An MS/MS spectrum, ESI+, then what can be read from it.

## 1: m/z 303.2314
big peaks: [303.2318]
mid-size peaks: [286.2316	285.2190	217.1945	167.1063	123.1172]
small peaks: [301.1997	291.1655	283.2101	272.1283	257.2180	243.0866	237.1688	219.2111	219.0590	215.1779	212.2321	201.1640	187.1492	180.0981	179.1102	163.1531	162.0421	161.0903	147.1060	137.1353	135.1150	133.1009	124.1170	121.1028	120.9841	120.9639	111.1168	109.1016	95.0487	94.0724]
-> Tentatively C=CC1(C)C=C2CCC3C(C)(C(=O)O)CCCC3(C)C2CC1 (C20H30O2, [M+H]+). It comes off at 9.1 min.

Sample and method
Organism: Mus musculus
Mass spectrometer: maXis
Sample metadata: health: NASH driven HCC, TGFbrko; treatment: high-fat diet; method: reverse phase C18, ESI positive, maXis Impact HD; time: 5 months; material: feces; extract: ethanol-water (9:1); strain: FVB; antibiotics: none
Study: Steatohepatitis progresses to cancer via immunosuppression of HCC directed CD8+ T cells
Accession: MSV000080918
